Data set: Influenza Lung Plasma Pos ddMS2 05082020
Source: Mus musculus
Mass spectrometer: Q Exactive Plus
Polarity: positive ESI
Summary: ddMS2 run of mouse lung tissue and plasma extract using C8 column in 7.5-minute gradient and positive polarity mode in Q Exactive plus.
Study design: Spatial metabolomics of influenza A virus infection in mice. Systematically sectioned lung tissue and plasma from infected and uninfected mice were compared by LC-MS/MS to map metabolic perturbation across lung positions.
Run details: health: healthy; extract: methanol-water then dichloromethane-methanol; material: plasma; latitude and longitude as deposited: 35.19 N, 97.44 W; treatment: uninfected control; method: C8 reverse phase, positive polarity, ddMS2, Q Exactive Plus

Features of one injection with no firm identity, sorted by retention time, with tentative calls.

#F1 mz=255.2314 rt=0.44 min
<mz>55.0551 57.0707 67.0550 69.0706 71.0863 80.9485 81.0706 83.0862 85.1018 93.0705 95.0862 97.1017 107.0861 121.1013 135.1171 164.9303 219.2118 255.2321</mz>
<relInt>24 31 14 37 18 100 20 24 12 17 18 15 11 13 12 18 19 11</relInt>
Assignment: Ion formula C16H31O2+; adduct and structure open. Confidence 1.00.
Peaks: m/z 255.2321 precursor | m/z 219.2118 C16H27+ loss of 2 H2O | m/z 135.1171 C10H15+ | m/z 121.1013 C9H13+ | m/z 107.0861 C8H11+ | m/z 97.1017 C7H13+ | m/z 95.0862 C7H11+ | m/z 93.0705 C7H9+ | m/z 85.1018 C6H13+ | m/z 83.0862 C6H11+ | m/z 81.0706 C6H9+ | m/z 71.0863 C5H11+ | m/z 69.0706 C5H9+ | m/z 67.0550 C5H7+ | m/z 57.0707 C4H9+ | m/z 55.0551 C4H7+

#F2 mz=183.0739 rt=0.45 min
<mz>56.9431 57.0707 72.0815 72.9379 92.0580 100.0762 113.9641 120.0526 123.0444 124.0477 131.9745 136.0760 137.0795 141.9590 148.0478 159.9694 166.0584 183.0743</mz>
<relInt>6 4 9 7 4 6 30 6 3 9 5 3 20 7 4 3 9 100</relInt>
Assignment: Likely inorganic or metal-containing ion. This scan alone may not settle the call. Confidence 0.78.

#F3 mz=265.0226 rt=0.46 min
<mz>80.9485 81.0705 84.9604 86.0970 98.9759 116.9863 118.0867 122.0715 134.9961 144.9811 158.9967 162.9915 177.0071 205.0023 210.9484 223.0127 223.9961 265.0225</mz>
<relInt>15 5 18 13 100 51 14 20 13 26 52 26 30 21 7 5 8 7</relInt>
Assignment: Probably not a sample metabolite as such: calcium adduct ion, CaC7H13O8+. Confidence 0.92.

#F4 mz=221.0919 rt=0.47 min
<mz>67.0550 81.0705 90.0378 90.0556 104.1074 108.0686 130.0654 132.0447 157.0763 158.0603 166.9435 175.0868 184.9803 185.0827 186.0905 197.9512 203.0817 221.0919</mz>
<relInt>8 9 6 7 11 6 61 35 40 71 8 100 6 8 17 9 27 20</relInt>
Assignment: Tentatively Oxindolylalanine, NC(CC1C(=O)Nc2ccccc21)C(=O)O (C11H12N2O3, [M+H]+). Confidence 0.60.
Structure candidates for C11H12N2O3 [M+H]+, most likely first: Oxindolylalanine, NC(CC1C(=O)Nc2ccccc21)C(=O)O 0.60 | O=C(O)C1CC2c3ccccc3NOC2N1 0.04 | 2-(3-amino-2-oxo-3,4-dihydro-1H-quinolin-4-yl)acetic acid, NC1C(=O)Nc2ccccc2C1CC(=O)O 0.04 | O=C(O)C1CC2(O)c3ccccc3NC2N1 0.03 | other 0.29
Peaks: m/z 221.0919 precursor | m/z 203.0817 C11H11N2O2+ loss of H2O | m/z 175.0868 C10H11N2O+ loss of CH2O2 | m/z 158.0603 C10H8NO+ loss of CH5NO2 | m/z 157.0763 C10H9N2+ loss of CH2O2 + H2O | m/z 132.0447 C8H6NO+ loss of C3H7NO2 | m/z 130.0654 C9H8N+ loss of C2H5NO3 | m/z 90.0556 C3H8NO2+ | m/z 81.0705 C6H9+ | m/z 67.0550 C5H7+

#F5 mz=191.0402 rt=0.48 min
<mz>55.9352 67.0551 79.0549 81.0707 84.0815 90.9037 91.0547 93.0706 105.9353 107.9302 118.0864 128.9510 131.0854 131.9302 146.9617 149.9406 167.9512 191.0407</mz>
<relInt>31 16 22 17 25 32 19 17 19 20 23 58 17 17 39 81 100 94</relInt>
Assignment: No annotation.

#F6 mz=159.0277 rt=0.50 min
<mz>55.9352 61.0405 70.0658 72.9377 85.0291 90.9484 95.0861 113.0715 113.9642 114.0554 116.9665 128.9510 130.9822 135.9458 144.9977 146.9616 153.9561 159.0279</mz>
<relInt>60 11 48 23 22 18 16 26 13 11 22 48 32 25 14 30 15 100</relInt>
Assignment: Likely inorganic or metal-containing ion. This scan alone may not settle the call. Confidence 0.78.

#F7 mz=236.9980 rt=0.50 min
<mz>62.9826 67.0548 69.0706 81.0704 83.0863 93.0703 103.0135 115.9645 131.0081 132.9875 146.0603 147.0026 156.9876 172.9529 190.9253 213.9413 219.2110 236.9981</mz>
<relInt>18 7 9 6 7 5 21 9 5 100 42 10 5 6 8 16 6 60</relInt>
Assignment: No annotation.

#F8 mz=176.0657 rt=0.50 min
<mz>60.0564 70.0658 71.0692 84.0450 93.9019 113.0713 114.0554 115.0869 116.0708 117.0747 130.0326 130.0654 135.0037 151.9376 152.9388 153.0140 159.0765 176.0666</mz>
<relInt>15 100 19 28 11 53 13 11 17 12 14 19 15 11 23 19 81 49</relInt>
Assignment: Small ions: 113.0713 C5H9N2O+.

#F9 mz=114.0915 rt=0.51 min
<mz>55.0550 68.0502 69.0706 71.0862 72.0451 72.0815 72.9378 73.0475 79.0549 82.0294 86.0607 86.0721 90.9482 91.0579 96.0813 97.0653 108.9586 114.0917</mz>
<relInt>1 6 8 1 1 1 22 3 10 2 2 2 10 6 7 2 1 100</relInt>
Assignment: C6H12NO+; most likely C6H11NO as [M+H]+. No structure assigned.

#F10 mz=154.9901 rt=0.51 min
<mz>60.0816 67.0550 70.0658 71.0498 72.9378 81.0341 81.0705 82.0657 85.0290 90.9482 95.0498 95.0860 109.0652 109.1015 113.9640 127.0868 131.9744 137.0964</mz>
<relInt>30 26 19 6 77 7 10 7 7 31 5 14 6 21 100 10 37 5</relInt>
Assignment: Probably not a sample metabolite as such: iron adduct ion, FeC4H7N2O+. Confidence 0.94.

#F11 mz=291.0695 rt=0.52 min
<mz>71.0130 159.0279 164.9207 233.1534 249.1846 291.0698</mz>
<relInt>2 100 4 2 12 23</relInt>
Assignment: Likely Inosine, O=c1nc[nH]c2c1ncn2C1OC(CO)C(O)C1O (C10H12N4O5, [M+Na]+). Class: Purine nucleosides. Confidence 0.77.
Structure candidates for C10H12N4O5 [M+Na]+, most likely first: Inosine, O=c1nc[nH]c2c1ncn2C1OC(CO)C(O)C1O 0.77 | Allopurinol riboside, OCC1OC(n2ncc3c(O)ncnc32)C(O)C1O 0.04 | other 0.19
Peaks: m/z 291.0698 precursor | m/z 159.0279 C5H4N4NaO+

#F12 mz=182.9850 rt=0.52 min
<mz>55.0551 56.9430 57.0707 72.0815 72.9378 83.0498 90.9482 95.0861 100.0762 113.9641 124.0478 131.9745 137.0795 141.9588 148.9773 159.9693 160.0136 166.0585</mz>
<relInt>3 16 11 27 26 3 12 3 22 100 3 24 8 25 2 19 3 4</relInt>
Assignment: Likely inorganic or metal-containing ion. Confidence 0.80.

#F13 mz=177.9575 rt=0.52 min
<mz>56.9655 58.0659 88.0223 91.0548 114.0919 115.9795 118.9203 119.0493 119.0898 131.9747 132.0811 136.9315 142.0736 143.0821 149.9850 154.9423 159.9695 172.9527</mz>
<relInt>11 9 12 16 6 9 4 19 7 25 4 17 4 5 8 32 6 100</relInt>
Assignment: Likely inorganic or metal-containing ion. Confidence 0.80.

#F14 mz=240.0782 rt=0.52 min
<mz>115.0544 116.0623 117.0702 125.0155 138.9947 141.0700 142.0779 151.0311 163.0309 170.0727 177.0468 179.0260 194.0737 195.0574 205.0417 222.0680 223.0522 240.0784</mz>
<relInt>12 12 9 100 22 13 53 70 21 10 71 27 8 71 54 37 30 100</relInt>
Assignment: Likely Hydroxynorketamine, NC1(c2ccccc2Cl)CCCC(O)C1=O (C12H14ClNO2, [M+H]+). Class: Benzene and substituted derivatives. Confidence 0.72.
Structure candidates for C12H14ClNO2 [M+H]+, most likely first: Hydroxynorketamine, NC1(c2ccccc2Cl)CCCC(O)C1=O 0.72 | 2-amino-2-(2-chlorophenyl)-5-hydroxycyclohexan-1-one, NC1(c2ccccc2Cl)CCC(O)CC1=O 0.05 | other 0.23
Peaks: m/z 240.0784 precursor | m/z 223.0522 C12H12ClO2+ loss of NH3 | m/z 222.0680 C12H13ClNO+ loss of H2O | m/z 205.0417 C12H10ClO+ loss of H2O + NH3 | m/z 195.0574 C11H12ClO+ loss of CH3NO | m/z 194.0737 C11H13ClN+ loss of CH2O2 | m/z 179.0260 C10H8ClO+ loss of C2H7NO | m/z 177.0468 C11H10Cl+ loss of CH5NO2 | m/z 170.0727 C12H10O+• | m/z 163.0309 C10H8Cl+ loss of C2H7NO2 | m/z 151.0311 C9H8Cl+ loss of C3H7NO2 | m/z 142.0779 C11H10+• | m/z 141.0700 C11H9+ loss of CH6ClNO2 | m/z 138.9947 C7H4ClO+ | m/z 125.0155 C7H6Cl+ chlorobenzyl | m/z 117.0702 C9H9+ | m/z 116.0623 C9H8+• | m/z 115.0544 C9H7+

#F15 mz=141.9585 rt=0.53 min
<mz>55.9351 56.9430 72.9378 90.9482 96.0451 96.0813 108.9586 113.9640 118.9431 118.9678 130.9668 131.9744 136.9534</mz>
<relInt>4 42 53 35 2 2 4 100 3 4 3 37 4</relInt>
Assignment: Likely inorganic or metal-containing ion. Confidence 0.80.

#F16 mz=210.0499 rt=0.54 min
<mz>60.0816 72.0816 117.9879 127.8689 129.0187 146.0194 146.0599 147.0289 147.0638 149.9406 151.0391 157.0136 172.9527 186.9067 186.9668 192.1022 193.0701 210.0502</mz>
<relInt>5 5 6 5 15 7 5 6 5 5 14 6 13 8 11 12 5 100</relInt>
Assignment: Unassigned.

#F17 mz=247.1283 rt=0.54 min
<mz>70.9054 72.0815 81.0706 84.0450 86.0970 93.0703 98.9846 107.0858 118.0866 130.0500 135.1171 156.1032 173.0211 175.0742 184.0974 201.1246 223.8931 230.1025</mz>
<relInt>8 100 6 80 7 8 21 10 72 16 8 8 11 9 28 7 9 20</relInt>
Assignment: Tentatively gamma-glutamylvaline, CC(C)C(NC(=O)CCC(N)C(=O)O)C(=O)O (C10H18N2O5, [M+H]+). Class: Carboxylic acids and derivatives. Confidence 0.68.
Structure candidates for C10H18N2O5 [M+H]+, most likely first: gamma-glutamylvaline, CC(C)C(NC(=O)CCC(N)C(=O)O)C(=O)O 0.68 | 2-amino-5-[[(1S)-1-carboxybutyl]amino]-5-oxopentanoic acid, CCCC(NC(=O)CCC(N)C(=O)O)C(=O)O 0.04 | other 0.28
Peaks: m/z 230.1025 C10H16NO5+ loss of NH3 | m/z 201.1246 C9H17N2O3+ loss of CH2O2 | m/z 184.0974 C9H14NO3+ loss of CH5NO2 | m/z 156.1032 C8H14NO2+ loss of C2H5NO3 | m/z 130.0500 C5H8NO3+ | m/z 118.0866 C5H12NO2+ | m/z 107.0858 C8H11+ | m/z 93.0703 C7H9+ | m/z 86.0970 C5H12N+ | m/z 84.0450 C4H6NO+ | m/z 81.0706 C6H9+ | m/z 72.0815 C4H10N+

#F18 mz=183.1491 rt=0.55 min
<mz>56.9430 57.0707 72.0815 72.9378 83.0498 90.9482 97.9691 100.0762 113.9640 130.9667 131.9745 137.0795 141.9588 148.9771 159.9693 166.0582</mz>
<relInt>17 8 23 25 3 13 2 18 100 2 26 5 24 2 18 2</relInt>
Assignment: Likely inorganic or metal-containing ion. Confidence 0.80.

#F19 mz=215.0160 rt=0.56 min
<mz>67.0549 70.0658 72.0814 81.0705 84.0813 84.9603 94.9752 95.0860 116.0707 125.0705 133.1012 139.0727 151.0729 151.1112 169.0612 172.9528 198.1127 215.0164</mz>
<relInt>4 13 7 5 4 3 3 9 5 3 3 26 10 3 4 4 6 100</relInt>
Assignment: No confident match or formula.

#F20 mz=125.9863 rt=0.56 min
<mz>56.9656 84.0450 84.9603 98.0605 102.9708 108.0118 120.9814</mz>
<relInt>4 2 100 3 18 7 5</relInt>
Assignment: Probably not a sample metabolite as such: calcium adduct ion, CaC3H4NO2+. Confidence 0.65.

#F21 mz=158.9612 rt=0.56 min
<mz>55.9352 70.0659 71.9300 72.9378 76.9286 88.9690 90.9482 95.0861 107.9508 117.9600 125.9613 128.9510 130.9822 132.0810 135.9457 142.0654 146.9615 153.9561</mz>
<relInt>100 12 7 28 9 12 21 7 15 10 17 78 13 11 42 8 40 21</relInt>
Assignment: Likely inorganic or metal-containing ion. Confidence 0.80.

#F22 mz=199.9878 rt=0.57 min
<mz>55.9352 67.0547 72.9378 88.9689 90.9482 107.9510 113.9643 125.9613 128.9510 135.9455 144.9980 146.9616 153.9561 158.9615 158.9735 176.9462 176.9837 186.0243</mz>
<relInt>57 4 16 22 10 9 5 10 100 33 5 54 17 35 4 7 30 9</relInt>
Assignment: Likely inorganic or metal-containing ion. Confidence 0.80.

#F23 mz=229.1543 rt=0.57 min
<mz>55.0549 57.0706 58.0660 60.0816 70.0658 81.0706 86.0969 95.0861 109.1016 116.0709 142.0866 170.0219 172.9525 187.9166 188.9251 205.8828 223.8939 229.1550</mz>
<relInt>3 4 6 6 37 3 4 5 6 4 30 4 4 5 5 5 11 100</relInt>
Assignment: Best ion formula, uncertain: C11H21N2O3+. Confidence 0.54.
Peaks: m/z 229.1550 precursor | m/z 142.0866 C7H12NO2+ loss of C4H9NO | m/z 116.0709 C5H10NO2+ | m/z 109.1016 C8H13+ | m/z 95.0861 C7H11+ | m/z 86.0969 C5H12N+ | m/z 81.0706 C6H9+ | m/z 70.0658 C4H8N+ | m/z 60.0816 C3H10N+ | m/z 58.0660 C3H8N+ | m/z 57.0706 C4H9+ | m/z 55.0549 C4H7+

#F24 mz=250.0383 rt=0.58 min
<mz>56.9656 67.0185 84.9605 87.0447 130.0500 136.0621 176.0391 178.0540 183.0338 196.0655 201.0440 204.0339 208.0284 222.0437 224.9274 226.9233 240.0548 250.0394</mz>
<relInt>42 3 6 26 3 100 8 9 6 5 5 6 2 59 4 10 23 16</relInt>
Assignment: Mass differences fit CO to 222.0437. Small ions: 87.0447 C4H7O2+.

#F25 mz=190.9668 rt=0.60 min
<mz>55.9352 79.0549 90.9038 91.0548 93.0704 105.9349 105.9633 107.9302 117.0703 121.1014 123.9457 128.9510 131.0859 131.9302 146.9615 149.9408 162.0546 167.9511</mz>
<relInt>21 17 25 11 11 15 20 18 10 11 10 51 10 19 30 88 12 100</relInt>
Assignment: Likely inorganic or metal-containing ion. Confidence 0.80.
